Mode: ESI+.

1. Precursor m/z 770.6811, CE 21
102.1281:3 123.1167:3 135.1171:3 147.1161:3 150.1760:2 161.1324:7[C12H17+] 219.2107:4 246.2697:2 330.7074:2 369.3517:100[C27H45+] 370.3548:4 459.9143:2 473.0740:2 770.6791:26[precursor]
ID: A weak lead: CE 26:6, C53H84O2, [M+NH4]+. (p = 0.62). Retention time: 751 s.

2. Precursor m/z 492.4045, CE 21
85.1012:5[C6H13+] 102.1276:100[C6H16N+] 492.4033:8[precursor]
ID: Best ion formula, uncertain: C30H54NO4+. (p = 0.68). Retention time: 752 s.

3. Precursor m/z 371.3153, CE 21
61.9370:12 61.9390:13 81.0703:14[C6H9+] 101.0596:25[C5H9O2+] 111.0441:50[C6H7O2+] 129.0547:100[C6H9O3+] 147.0652:35[C6H11O4+] 149.1322:16[C11H17+] 259.1899:31[C14H27O4+ (C8H16 lost)] 285.0099:22 349.3737:13 355.0691:31 371.3154:41[precursor]
ID: [M+H]+ of C22H42O4, probably Di(2-ethylhexyl) adipate, CCCCC(CC)COC(=O)CCCCC(=O)OCC(CC)CCCC. Class: Fatty Acyls. (p = 0.72). Retention time: 753 s.
Structure candidates for C22H42O4 [M+H]+, most likely first: Di(2-ethylhexyl) adipate, CCCCC(CC)COC(=O)CCCCC(=O)OCC(CC)CCCC, p=0.72; Dioctyl adipate, CCCCCCCCOC(=O)CCCCC(=O)OCCCCCCCC, p=0.07; something else, p=0.21

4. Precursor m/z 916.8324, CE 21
97.1013:3 102.1280:2 116.8645:2 121.1010:3 265.2529:4[C18H33O+] 367.3487:2 414.3462:2 501.8284:2 577.5228:3 589.5191:8[C38H69O4+] 591.5352:4[C38H71O4+] 603.5349:40[C39H71O4+] 604.5369:3 615.5408:2 617.5501:66[C40H73O4+] 618.5529:7 631.5661:7[C41H75O4+] 644.9676:2 916.8334:100[precursor]
ID: Best ion formula, uncertain: C58H110NO6+. Retention time: 754 s.

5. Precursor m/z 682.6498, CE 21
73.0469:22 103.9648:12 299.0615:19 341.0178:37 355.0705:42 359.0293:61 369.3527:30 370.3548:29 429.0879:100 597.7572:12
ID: Likely siloxane background ion. (p = 0.95). Retention time: 754 s.

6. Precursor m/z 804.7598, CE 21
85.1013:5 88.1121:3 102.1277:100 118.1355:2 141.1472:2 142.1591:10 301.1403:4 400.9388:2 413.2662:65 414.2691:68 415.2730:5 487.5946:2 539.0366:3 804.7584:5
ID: No confident formula. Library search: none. Retention time: 754 s.

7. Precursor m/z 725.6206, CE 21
102.1277:1 246.8306:1 311.2343:1[C20H32NaO+] 357.2762:9[C22H38NaO2+] 369.3530:1 497.4534:1 725.6201:100[precursor]
ID: Probably CE 22:3, C49H82O2, as [M+Na]+. This ion alone may not settle the call. (p = 0.75). Retention time: 755 s.

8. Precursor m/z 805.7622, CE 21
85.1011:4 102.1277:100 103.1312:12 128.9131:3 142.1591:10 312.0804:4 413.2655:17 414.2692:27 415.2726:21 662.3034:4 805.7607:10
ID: No confident formula. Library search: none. Retention time: 755 s.

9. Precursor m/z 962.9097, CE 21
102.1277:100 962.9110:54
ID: Best ion formula, uncertain: C61H120NO6+. A better scan would help confirm this. (p = 0.80). Retention time: 756 s.

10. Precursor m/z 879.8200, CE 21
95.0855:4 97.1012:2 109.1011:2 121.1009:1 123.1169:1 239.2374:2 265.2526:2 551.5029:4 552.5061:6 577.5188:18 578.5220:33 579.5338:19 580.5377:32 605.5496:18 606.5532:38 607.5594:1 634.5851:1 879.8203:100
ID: Ion formula C55H108NO6+; adduct and structure open. The selected precursor is its M+1 isotope peak. Retention time: 756 s.

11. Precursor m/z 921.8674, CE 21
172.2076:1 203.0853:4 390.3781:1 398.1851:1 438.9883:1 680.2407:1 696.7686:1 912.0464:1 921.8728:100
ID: Best ion formula, uncertain: C58H114NO6+. The selected precursor is its M+1 isotope peak. Retention time: 756 s.

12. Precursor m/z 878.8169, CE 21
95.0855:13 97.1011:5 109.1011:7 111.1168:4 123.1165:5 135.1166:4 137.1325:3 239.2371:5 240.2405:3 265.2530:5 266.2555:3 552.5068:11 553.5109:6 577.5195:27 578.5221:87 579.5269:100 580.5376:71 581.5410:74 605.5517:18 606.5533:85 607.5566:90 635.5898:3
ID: Ion formula C55H108NO6+; adduct and structure open. Retention time: 757 s.

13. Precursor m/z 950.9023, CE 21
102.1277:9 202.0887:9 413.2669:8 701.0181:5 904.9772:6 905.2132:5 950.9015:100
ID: Best ion formula, uncertain: C60H118NO6+. The selected precursor is its M+2 isotope peak. Retention time: 757 s.

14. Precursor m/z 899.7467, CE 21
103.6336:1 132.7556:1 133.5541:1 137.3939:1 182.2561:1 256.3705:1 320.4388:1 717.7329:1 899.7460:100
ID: Ion formula C55H104KO6+; adduct and structure open. This ion alone may not settle the call. Retention time: 758 s.

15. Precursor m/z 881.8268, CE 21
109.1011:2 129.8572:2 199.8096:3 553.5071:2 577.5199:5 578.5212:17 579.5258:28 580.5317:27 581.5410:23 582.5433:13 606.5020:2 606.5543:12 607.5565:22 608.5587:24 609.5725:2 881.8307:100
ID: Best ion formula, uncertain: C54H109N2O6+. This ion alone may not settle the call. Retention time: 758 s.

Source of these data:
Species: Homo sapiens; human cytomegalovirus
MS platform: Thermo Orbitrap Exploris 240
Preparation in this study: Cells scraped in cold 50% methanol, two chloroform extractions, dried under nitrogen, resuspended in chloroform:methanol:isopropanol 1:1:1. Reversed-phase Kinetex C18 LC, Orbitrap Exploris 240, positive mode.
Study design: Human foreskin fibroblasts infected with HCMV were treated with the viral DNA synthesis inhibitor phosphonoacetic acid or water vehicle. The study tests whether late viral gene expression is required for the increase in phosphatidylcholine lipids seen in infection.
Sample metadata: treatment: HCMV infection with phosphonoacetic acid; time: 72 hours post infection; strain: primary human foreskin fibroblasts (HFF); method: positive mode, reversed phase C18; dose: 100 ug/mL; material: cultured primary fibroblast cells
Project: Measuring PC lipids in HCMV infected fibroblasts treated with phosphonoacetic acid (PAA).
